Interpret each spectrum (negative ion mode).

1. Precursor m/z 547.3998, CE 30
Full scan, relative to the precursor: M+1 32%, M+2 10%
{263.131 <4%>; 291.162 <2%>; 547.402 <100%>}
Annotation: Tentative composition C33H55O6-. Observed at 0.4 min.
Fragment ions: 263.131: C15H19O4-; 291.162: C17H23O4-; 547.402: precursor

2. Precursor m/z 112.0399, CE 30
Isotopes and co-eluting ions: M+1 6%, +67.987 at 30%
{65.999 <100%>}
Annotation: Likely Ethyl cyanoacetate, CCOC(=O)CC#N (C5H7NO2, [M-H]-). Observed at 0.4 min.
Fragment ions: 65.999: C3NO- (loss of C2H6O)
Chance of each structure for C5H7NO2 [M-H]-: Ethyl cyanoacetate, CCOC(=O)CC#N 80%; not listed 20%

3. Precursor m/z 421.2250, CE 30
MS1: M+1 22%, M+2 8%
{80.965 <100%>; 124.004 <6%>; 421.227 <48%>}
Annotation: Tentatively Docusate, CCCCC(CC)COC(=O)CC(C(=O)OCC(CC)CCCC)S(=O)(=O)O (C20H38O7S, [M-H]-). Observed at 0.4 min.
Fragment ions: 80.965: HO3S-; 421.227: precursor
Chance of each structure for C20H38O7S [M-H]-: Docusate, CCCCC(CC)COC(=O)CC(C(=O)OCC(CC)CCCC)S(=O)(=O)O 65%; 1,4-dioctoxy-1,4-dioxobutane-2-sulfonic acid, CCCCCCCCOC(=O)CC(C(=O)OCCCCCCCC)S(=O)(=O)O 8%; not listed 27%

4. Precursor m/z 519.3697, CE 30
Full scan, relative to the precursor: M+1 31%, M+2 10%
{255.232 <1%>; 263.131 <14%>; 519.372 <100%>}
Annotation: The ion is C31H51O6-. This scan alone may not settle the call. Observed at 0.4 min.
Fragment ions: 255.232: C16H31O2-; 263.131: C15H19O4-; 519.372: precursor

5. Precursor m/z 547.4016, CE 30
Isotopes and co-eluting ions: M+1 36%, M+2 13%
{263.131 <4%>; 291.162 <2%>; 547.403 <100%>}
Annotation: Tentative composition C33H55O6-. This scan alone may not settle the call. Observed at 0.4 min.
Fragment ions: 263.131: C15H19O4-; 291.162: C17H23O4-; 547.403: precursor

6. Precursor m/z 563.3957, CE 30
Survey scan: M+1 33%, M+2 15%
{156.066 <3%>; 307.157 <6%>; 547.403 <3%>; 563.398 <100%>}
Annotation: Tentative composition C33H55O7-. This ion alone may not settle the call. Observed at 0.4 min.
Fragment ions: 307.157: C17H23O5-; 563.398: precursor

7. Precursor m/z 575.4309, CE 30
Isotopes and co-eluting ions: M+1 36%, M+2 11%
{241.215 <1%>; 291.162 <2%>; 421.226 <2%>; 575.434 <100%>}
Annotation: Tentative composition C35H59O6-. Observed at 0.4 min.
Fragment ions: 241.215: C15H29O2-; 291.162: C17H23O4-; 575.434: precursor
Chance of each structure for C35H60O6 [M-H]-: Daucosterol, CCC(CCC(C)C1CCC2C3CC=C4CC(OC5OC(CO)C(O)C(O)C5O)CCC4(C)C3CCC12C)C(C)C 30%; not listed 70%

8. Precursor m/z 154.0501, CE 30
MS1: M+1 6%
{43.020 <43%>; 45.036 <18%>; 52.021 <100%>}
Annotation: Ion C7H8NO3-, likely [M-H]- of C7H9NO3; structure open. Much of the strong signal is not assigned to this ion. Observed at 0.4 min.

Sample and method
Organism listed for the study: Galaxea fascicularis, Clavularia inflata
Mass spectrometer: ABI Sciex 6600 TripleTOF
Study design: Two symbiotic corals, the stony coral Galaxea fascicularis and the soft coral Clavularia inflata, were exposed to acute heat stress (33 °C for 72 h) or kept at 27 °C. Whole holobiont metabolomes were compared to identify lineage-specific thermal responses.
Treatment: control (27 °C)
Time: 72 h
Material: whole coral holobiont
Method: HILIC, negative mode
Sample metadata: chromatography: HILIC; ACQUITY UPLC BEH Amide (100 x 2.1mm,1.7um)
Title: Lineage-Specific Thermal Tolerance Mechanisms in Stony and Soft Corals: Insights from Photophysiology and Metabolomics
